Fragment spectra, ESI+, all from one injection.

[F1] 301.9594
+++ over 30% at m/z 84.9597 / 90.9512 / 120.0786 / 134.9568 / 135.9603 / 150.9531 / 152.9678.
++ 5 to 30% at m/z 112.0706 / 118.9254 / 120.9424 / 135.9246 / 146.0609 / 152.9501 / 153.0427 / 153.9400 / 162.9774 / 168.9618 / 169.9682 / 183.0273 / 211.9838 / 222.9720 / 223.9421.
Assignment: No annotation. Retention time: 1.6 min.

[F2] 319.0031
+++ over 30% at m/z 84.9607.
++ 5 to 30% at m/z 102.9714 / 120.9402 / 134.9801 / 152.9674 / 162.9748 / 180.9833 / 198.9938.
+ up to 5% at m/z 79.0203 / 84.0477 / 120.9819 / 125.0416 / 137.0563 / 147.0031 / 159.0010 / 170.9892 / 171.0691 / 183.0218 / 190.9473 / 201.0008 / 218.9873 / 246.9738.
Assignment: Likely inorganic or metal-containing ion. A better scan would help confirm this. Retention time: 1.6 min.

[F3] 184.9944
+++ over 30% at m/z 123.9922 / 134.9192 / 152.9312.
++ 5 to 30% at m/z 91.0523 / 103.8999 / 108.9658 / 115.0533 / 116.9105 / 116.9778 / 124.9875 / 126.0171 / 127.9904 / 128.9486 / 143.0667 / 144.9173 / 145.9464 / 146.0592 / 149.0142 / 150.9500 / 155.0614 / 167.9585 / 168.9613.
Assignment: Likely inorganic or metal-containing ion. A better scan would help confirm this. Retention time: 1.6 min.

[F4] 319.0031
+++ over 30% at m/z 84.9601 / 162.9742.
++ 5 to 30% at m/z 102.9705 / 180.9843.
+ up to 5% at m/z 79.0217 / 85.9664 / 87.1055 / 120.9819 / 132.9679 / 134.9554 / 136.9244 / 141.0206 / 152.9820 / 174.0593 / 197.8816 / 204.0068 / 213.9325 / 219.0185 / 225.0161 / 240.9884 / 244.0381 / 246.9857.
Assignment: Likely inorganic or metal-containing ion. A better scan would help confirm this. Retention time: 1.7 min.

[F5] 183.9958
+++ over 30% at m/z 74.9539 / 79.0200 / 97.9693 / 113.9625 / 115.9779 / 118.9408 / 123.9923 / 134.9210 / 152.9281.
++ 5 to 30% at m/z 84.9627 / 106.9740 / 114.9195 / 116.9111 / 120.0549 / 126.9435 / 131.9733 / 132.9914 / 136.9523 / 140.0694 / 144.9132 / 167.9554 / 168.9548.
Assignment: Likely inorganic or metal-containing ion. A better scan would help confirm this. Retention time: 1.7 min.

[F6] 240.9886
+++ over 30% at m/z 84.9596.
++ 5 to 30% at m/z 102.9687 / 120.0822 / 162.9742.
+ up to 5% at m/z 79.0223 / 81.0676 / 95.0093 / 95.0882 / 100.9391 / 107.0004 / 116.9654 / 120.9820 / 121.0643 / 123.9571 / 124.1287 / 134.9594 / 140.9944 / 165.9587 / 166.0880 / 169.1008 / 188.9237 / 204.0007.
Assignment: Likely inorganic or metal-containing ion. Retention time: 1.8 min.

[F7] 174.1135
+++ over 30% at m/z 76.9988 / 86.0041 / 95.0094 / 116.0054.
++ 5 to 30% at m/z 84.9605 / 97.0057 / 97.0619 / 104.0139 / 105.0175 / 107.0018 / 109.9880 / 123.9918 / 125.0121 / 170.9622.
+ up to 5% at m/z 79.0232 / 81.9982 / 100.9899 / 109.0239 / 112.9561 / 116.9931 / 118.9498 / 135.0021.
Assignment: Best ion formula, uncertain: C8H16NO3+. A better scan would help confirm this. Some main peaks are unassigned, so the spectrum may be mixed. Retention time: 1.8 min.

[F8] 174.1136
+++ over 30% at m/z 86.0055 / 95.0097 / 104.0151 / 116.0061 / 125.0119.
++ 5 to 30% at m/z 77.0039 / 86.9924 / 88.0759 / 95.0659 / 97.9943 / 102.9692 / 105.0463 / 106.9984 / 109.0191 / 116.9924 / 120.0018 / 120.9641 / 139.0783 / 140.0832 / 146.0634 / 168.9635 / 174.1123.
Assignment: Best ion formula, uncertain: C8H16NO3+. A better scan would help confirm this. Some main peaks are unassigned, so the spectrum may be mixed. Retention time: 1.9 min.

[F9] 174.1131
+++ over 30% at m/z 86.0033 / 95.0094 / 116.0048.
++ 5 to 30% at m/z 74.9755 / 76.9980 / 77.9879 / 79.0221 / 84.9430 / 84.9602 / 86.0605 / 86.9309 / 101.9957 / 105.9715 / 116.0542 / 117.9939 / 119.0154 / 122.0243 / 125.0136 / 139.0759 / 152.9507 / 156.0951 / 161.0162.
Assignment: Best ion formula, uncertain: C8H16NO3+. A better scan would help confirm this. Some main peaks are unassigned, so the spectrum may be mixed. Retention time: 1.9 min.

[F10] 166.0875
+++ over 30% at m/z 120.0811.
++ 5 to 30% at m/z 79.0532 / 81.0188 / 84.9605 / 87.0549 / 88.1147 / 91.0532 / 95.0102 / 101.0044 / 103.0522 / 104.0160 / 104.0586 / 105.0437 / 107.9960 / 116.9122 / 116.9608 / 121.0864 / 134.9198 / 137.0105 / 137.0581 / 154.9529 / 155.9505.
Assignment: Losses from the precursor: CH2O2 to 120.0811. Assigned ions: 120.0811 C8H10N+, 91.0532 C7H7+, 79.0532 C6H7+. Ion C9H12NO2+, likely [M+H]+ of C9H11NO2; structure open. Some main peaks are unassigned, so the spectrum may be mixed. Retention time: 1.9 min.

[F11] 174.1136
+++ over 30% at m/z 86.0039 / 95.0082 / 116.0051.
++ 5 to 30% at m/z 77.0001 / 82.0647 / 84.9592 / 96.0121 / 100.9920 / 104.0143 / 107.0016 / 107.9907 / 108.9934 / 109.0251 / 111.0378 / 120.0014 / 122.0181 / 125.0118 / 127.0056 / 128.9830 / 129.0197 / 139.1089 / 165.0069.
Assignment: Best ion formula, uncertain: C8H16NO3+. A better scan would help confirm this. Some main peaks are unassigned, so the spectrum may be mixed. Retention time: 1.9 min.

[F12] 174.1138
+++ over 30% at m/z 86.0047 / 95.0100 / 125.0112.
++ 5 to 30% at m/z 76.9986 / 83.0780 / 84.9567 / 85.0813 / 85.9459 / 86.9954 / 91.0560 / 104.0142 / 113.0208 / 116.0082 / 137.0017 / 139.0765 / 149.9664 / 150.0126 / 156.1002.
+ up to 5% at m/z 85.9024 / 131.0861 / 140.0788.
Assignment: Losses from the precursor: H2O + NH3 to 139.0765. Best ion formula, uncertain: C8H16NO3+. A better scan would help confirm this. Some main peaks are unassigned, so the spectrum may be mixed. Retention time: 2.0 min.

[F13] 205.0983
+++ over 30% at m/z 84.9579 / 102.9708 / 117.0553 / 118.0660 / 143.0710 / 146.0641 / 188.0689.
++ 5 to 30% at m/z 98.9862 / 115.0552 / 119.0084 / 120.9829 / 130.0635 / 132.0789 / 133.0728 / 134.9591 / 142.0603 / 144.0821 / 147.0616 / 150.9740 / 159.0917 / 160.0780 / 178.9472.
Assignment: Main product ions: 188.0689 C11H10NO2+, 118.0660 C8H8N+, 115.0552 C9H7+. [M+H]+ of C11H12N2O2; a weak lead is Tryptophan, NC(Cc1c[nH]c2ccccc12)C(=O)O or something close to it. Some main peaks are unassigned, so the spectrum may be mixed. Retention time: 2.0 min.

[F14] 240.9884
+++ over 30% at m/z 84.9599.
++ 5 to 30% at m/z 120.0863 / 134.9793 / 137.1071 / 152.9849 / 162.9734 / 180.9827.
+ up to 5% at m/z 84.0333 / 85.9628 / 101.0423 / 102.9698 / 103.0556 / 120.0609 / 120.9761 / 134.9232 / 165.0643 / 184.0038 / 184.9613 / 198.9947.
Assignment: Likely inorganic or metal-containing ion. Retention time: 2.0 min.

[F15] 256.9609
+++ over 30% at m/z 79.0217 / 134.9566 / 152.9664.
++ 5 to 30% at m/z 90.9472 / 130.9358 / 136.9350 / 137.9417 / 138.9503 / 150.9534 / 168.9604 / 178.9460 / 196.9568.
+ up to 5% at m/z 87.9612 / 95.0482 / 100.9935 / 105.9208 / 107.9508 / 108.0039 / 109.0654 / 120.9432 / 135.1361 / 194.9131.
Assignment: Likely inorganic or metal-containing ion. Retention time: 2.1 min.

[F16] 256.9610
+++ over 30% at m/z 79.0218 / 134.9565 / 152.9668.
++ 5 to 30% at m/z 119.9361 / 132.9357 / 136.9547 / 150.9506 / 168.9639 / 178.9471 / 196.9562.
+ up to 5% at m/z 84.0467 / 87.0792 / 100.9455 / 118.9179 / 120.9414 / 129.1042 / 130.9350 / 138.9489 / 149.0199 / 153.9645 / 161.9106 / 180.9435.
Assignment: Likely inorganic or metal-containing ion. Retention time: 2.1 min.

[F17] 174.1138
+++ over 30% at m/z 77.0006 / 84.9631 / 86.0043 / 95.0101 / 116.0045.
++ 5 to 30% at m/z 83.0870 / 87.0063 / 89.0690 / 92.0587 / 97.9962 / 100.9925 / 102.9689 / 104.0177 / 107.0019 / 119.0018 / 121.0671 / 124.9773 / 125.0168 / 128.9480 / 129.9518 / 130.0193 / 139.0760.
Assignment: Losses from the precursor: H2O + NH3 to 139.0760. Best ion formula, uncertain: C8H16NO3+. A better scan would help confirm this. Some main peaks are unassigned, so the spectrum may be mixed. Retention time: 2.1 min.

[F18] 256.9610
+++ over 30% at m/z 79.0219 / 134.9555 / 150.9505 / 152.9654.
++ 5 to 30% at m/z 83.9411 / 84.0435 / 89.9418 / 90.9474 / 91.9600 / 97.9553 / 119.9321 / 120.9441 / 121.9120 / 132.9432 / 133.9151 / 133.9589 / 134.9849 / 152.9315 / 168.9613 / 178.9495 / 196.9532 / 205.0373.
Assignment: Likely inorganic or metal-containing ion. Retention time: 2.1 min.

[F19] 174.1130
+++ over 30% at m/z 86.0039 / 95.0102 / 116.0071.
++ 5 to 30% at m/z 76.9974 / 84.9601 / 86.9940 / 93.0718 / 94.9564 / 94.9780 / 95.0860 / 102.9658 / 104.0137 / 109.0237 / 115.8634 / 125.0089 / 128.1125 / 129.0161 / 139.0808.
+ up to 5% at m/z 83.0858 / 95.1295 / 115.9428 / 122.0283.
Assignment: Best ion formula, uncertain: C8H16NO3+. A better scan would help confirm this. Some main peaks are unassigned, so the spectrum may be mixed. Retention time: 2.1 min.

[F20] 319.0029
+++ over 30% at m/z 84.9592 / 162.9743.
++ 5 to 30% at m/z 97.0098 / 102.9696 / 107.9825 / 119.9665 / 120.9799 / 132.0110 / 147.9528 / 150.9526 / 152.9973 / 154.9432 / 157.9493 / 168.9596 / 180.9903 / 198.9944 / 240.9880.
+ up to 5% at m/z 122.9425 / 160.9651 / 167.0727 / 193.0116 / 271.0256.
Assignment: Formula candidates: C8H12N2NaO6S2+ 0.13. Retention time: 2.2 min.

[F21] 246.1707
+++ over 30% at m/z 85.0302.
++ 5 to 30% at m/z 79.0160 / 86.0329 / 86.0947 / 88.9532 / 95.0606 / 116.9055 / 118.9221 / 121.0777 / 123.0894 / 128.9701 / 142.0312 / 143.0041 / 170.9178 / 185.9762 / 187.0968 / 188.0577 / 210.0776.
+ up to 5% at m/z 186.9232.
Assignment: Fragment formulas: 187.0968 C9H15O4+, 85.0302 C4H5O2+. The ion is C12H24NO4+. Some main peaks are unassigned, so the spectrum may be mixed. Retention time: 2.2 min.

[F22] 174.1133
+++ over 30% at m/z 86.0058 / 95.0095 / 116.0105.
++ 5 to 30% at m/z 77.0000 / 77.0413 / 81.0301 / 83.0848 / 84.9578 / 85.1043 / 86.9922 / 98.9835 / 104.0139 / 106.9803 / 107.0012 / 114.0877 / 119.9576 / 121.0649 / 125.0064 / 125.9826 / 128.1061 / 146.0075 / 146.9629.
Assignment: Best ion formula, uncertain: C8H16NO3+. A better scan would help confirm this. Some main peaks are unassigned, so the spectrum may be mixed. Retention time: 2.2 min.

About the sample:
Sample origin: Mus musculus
MS platform: maXis
Material: footpad tissue
Dataset: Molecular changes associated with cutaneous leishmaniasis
